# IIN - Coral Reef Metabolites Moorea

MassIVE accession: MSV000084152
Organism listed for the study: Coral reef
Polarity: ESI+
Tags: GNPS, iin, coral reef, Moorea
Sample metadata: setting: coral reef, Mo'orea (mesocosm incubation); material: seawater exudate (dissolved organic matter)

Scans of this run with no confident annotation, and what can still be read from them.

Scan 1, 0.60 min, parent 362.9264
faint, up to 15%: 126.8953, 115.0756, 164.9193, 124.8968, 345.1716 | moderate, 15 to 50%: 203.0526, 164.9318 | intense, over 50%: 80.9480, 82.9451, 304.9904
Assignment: Likely inorganic or metal-containing ion. (p = 0.80)

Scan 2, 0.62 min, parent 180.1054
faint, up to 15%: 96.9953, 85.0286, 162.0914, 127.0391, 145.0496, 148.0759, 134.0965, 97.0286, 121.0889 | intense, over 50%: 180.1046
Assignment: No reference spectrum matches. No formula scored well.

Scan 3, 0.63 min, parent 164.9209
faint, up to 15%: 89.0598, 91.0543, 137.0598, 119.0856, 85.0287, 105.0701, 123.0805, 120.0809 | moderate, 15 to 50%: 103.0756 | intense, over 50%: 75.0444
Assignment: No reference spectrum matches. No formula scored well.

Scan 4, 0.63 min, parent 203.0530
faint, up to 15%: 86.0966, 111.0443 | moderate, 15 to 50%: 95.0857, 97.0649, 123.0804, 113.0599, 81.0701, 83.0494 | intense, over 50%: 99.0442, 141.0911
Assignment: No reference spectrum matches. No formula scored well.

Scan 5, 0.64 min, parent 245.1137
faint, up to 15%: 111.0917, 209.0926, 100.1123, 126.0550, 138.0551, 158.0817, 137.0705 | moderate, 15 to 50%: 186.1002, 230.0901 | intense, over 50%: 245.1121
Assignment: Likely Palythine, COC1=C(NCC(=O)O)CC(O)(CO)CC1=N (C10H16N2O5, [M+H]+). Class: Carboxylic acids and derivatives. (p = 0.74).
Peak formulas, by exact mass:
100.1123 = C6H14N+
111.0917 = C6H11N2+
126.0550 = C6H8NO2+
137.0705 = C7H9N2O+
138.0551 = C7H8NO2+
158.0817 = C7H12NO3+ (loss of C3H5NO2)
209.0926 = C10H13N2O3+ (loss of 2 H2O)
230.0901 = C9H14N2O5+•
245.1121 = C10H17N2O5+ (precursor)
Structure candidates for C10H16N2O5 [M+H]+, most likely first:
Palythine, COC1=C(NCC(=O)O)CC(O)(CO)CC1=N: 0.74
none of these: 0.26

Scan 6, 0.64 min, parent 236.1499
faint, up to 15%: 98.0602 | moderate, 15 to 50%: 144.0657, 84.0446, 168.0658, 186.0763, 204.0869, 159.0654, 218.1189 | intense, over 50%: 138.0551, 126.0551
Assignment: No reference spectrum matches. No formula scored well.

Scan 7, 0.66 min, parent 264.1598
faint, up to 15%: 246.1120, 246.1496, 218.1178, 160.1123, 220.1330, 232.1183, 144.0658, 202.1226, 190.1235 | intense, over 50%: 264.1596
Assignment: The ion is C15H22NO3+. (p = 0.95).
Peak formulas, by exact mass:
144.0658 = C6H10NO3+
160.1123 = C11H14N+
190.1235 = C12H16NO+ (loss of C3H6O2)
202.1226 = C13H16NO+ (loss of C2H6O2)
218.1178 = C13H16NO2+ (loss of C2H6O)
220.1330 = C13H18NO2+ (loss of C2H4O)
246.1496 = C15H20NO2+ (loss of H2O)
264.1596 = C15H22NO3+ (precursor)

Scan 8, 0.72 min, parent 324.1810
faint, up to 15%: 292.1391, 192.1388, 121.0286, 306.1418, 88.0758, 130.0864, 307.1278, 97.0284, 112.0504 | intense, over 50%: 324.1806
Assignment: Ion formula probably C17H26NO5+. Another ion of the same compound would help confirm this.

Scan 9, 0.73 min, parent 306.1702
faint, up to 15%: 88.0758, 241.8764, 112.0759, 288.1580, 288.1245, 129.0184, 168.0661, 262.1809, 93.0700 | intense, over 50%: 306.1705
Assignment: Ion formula probably C17H24NO4+. (p = 0.87).
Peak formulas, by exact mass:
88.0758 = C4H10NO+
93.0700 = C7H9+
112.0759 = C6H10NO+
129.0184 = C5H5O4+
168.0661 = C8H10NO3+
262.1809 = C16H24NO2+ (loss of CO2)
306.1705 = C17H24NO4+ (precursor)

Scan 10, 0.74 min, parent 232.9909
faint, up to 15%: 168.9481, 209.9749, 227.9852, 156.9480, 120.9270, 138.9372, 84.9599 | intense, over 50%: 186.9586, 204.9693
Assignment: Likely inorganic or metal-containing ion. (p = 0.80)

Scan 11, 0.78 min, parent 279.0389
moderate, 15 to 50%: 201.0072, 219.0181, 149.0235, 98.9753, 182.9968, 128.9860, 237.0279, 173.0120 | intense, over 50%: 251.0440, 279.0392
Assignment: Probably not a sample metabolite as such: calcium adduct ion, CaC8H15O8+. (p = 0.87)

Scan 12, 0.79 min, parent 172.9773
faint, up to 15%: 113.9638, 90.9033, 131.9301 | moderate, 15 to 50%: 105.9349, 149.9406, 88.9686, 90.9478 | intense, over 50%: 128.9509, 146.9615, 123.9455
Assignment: Likely inorganic or metal-containing ion. (p = 0.80)

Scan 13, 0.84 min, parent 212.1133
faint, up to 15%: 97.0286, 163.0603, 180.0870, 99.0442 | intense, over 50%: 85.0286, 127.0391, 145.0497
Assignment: [M+NH4]+ of C7H14O6; a weak lead is Methyl beta-galactoside, COC1OC(CO)C(O)C(O)C1O or something close to it. (p = 0.51).
Peak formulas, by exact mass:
85.0286 = C4H5O2+
97.0286 = C5H5O2+
99.0442 = C5H7O2+
127.0391 = C6H7O3+ (loss of CH11NO3)
145.0497 = C6H9O4+ (loss of CH9NO2)
163.0603 = C6H11O5+ (loss of CH7NO)
180.0870 = C6H14NO5+ (loss of CH4O)
Structure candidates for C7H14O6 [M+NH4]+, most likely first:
Methyl beta-galactoside, COC1OC(CO)C(O)C(O)C1O: 0.51
1-(5-hydroxy-4-methoxy-1,3-dioxan-2-yl)ethane-1,2-diol, COC1OC(C(O)CO)OCC1O: 0.11
none of these: 0.38

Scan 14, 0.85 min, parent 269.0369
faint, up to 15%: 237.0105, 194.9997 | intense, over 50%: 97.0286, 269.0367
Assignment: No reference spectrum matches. Tentative formulas, best first: C16H10ClO2+ (score 0.24, explains 73%); C15H10O3P+ (score 0.09, explains 79%). Losses from the precursor: CH4O to 237.0105.

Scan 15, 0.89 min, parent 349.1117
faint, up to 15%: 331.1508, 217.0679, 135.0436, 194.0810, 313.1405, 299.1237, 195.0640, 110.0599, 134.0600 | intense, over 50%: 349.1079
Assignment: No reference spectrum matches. No formula scored well. Small ions: 110.0599 C6H8NO+.

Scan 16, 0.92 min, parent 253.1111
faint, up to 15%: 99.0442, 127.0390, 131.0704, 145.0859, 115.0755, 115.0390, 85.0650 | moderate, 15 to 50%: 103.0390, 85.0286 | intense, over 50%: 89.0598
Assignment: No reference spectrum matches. Tentative formulas, best first: C10H21O5S+ (score 0.17, explains 93%). Small ions: 145.0859 C7H13O3+, 131.0704 C6H11O3+, 115.0755 C6H11O2+, 103.0390 C4H7O3+, 89.0598 C4H9O2+. Commonly read as 89.0598 (polyethylene glycol unit), though other structures fit.

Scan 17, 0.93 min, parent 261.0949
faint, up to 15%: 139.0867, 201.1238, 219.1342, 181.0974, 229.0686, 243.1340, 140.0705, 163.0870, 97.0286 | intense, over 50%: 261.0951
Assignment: Ion formula probably C9H18NaO7+.

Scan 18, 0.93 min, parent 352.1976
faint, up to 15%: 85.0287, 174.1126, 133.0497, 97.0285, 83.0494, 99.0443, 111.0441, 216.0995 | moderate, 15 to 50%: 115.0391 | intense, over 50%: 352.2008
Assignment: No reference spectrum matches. Tentative formulas, best first: C15H30NO8+ (score 0.61, explains 97%). If C15H30NO8+: assigned ions: 174.1126 C8H16NO3+, 133.0497 C5H9O4+, 115.0391 C5H7O3+, 111.0441 C6H7O2+, 99.0443 C5H7O2+, 97.0285 C5H5O2+, 85.0287 C4H5O2+, 83.0494 C5H7O+.

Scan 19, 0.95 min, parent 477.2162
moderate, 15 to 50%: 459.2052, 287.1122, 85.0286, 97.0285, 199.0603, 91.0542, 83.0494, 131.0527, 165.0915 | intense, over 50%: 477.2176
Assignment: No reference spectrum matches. Tentative formulas, best first: C22H37O9S+ (score 0.26, explains 100%). Losses from the precursor: H2O to 459.2052. Small ions: 165.0915 C10H13O2+, 97.0285 C5H5O2+, 91.0542 C7H7+, 85.0286 C4H5O2+, 83.0494 C5H7O+. Commonly read as 91.0542 (benzyl or tropylium), though other structures fit.

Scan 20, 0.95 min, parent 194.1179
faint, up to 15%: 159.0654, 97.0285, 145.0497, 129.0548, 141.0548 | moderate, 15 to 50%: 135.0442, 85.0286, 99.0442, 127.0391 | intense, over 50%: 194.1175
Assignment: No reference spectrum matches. Tentative formulas, best first: C11H16NO2+ (score 0.74, explains 63%). Top candidate: [M+H]+ of C11H15NO2. If C11H16NO2+: assigned ions: 135.0442 C8H7O2+, 99.0442 C5H7O2+, 97.0285 C5H5O2+, 85.0286 C4H5O2+. Losses from the precursor: C3H9N to 135.0442.

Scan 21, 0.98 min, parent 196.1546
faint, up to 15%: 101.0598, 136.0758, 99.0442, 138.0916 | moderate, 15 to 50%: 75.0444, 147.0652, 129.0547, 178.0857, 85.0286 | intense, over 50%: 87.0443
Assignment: C8H22NO4+; most likely C8H18O4 as [M+NH4]+. No structure assigned. (p = 0.84).
Peak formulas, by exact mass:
75.0444 = C3H7O2+
85.0286 = C4H5O2+
87.0443 = C4H7O2+
99.0442 = C5H7O2+ (loss of C3H15NO2)
101.0598 = C5H9O2+ (loss of C3H13NO2)

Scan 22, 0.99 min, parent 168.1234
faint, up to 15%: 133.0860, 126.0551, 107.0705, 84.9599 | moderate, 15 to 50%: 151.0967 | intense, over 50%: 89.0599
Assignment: Likely Triethylene glycol, OCCOCCOCCO (C6H14O4, [M+NH4]+). (p = 0.81).
Peak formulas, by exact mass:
89.0599 = C4H9O2+ (loss of C2H9NO2)
107.0705 = C4H11O3+ (loss of C2H7NO)
133.0860 = C6H13O3+ (loss of H2O + NH3)
151.0967 = C6H15O4+ (loss of NH3)
Structure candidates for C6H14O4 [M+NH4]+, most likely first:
Triethylene glycol, OCCOCCOCCO: 0.81
none of these: 0.19

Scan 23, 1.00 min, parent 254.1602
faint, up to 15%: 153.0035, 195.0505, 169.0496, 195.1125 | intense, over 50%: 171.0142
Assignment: Ion formula probably C10H24NO6+. This spectrum alone may not be enough to confirm it.

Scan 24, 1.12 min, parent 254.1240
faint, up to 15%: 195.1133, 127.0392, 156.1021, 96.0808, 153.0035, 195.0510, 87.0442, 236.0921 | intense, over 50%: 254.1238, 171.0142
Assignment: Ion formula probably C9H20NO7+. This scan alone may not settle the call.

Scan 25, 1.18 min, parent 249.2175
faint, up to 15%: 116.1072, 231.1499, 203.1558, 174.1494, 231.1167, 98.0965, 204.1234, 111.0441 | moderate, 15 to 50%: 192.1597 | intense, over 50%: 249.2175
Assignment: C12H29N2O3+; most likely C12H28N2O3 as [M+H]+. No structure assigned. (p = 0.71).
Peak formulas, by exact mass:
98.0965 = C6H12N+
111.0441 = C6H7O2+
116.1072 = C6H14NO+
174.1494 = C9H20NO2+ (loss of C3H9NO)
192.1597 = C9H22NO3+ (loss of C3H7N)
249.2175 = C12H29N2O3+ (precursor)
Structure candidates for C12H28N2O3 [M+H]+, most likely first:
3-[3-[3-(3-aminopropoxy)propoxy]propoxy]propan-1-amine, NCCCOCCCOCCCOCCCN: 0.34
none of these: 0.66

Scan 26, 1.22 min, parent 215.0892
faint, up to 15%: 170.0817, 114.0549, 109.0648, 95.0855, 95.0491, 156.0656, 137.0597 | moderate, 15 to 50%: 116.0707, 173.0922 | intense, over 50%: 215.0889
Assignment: C8H16NaO5+; most likely C8H16O5 as [M+Na]+. No structure assigned.

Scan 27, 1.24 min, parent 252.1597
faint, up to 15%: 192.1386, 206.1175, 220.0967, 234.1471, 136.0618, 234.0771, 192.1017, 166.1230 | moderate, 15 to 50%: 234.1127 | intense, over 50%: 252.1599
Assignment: Ion formula probably C14H22NO3+.

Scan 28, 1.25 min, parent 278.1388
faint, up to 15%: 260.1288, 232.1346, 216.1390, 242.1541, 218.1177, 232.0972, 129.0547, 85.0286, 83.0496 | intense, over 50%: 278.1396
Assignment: Ion formula probably C15H20NO4+. (p = 0.79).
Peak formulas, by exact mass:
83.0496 = C5H7O+
85.0286 = C4H5O2+
129.0547 = C6H9O3+
216.1390 = C14H18NO+ (loss of CH2O3)
218.1177 = C13H16NO2+ (loss of C2H4O2)
232.0972 = C13H14NO3+ (loss of C2H6O)
260.1288 = C15H18NO3+ (loss of H2O)
278.1396 = C15H20NO4+ (precursor)

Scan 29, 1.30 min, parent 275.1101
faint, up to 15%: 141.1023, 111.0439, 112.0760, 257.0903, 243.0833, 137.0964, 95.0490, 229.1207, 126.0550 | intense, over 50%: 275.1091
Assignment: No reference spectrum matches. Tentative formulas, best first: C8H15N6O5+ (score 0.13, explains 59%). Losses from the precursor: CH4O to 243.0833. Small ions: 141.1023 C7H13N2O+, 137.0964 C9H13O+, 126.0550 C6H8NO2+, 112.0760 C6H10NO+, 111.0439 C6H7O2+, 95.0490 C6H7O+.

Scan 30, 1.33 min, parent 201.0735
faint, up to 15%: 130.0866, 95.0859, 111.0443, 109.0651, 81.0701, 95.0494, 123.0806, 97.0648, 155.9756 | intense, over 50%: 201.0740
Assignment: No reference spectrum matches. No formula scored well.

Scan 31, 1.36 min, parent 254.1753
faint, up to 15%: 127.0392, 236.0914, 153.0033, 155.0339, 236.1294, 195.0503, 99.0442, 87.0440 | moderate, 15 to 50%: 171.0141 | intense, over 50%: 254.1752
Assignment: Ion formula probably C14H24NO3+. This spectrum alone may not be enough to confirm it.

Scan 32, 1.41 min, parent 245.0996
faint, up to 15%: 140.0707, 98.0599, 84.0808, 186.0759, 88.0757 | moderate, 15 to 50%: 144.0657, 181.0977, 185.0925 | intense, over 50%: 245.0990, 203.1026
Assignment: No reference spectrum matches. No formula scored well. Small ions: 140.0707 C7H10NO2+, 98.0599 C5H8NO+, 88.0757 C4H10NO+, 84.0808 C5H10N+.

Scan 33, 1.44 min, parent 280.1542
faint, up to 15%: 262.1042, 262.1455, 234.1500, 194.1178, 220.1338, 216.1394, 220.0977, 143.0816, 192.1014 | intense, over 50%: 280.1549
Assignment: The ion is C15H22NO4+. (p = 0.99).
Peak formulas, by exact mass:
192.1014 = C11H14NO2+ (loss of C4H8O2)
194.1178 = C11H16NO2+ (loss of C4H6O2)
216.1394 = C14H18NO+ (loss of CH2O2 + H2O)
220.0977 = C12H14NO3+ (loss of C3H8O)
220.1338 = C13H18NO2+ (loss of C2H4O2)
234.1500 = C14H20NO2+ (loss of CH2O2)
280.1549 = C15H22NO4+ (precursor)

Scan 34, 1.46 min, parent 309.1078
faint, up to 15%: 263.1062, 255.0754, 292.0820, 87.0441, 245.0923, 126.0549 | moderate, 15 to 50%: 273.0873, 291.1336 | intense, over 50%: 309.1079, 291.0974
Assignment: C14H17N2O6+; most likely C14H16N2O6 as [M+H]+. No structure assigned. (p = 0.85).
Peak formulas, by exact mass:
87.0441 = C4H7O2+
126.0549 = C6H8NO2+
245.0923 = C13H13N2O3+ (loss of CH2O2 + H2O)
273.0873 = C14H13N2O4+ (loss of 2 H2O)
291.0974 = C14H15N2O5+ (loss of H2O)
292.0820 = C14H14NO6+ (loss of NH3)
309.1079 = C14H17N2O6+ (precursor)
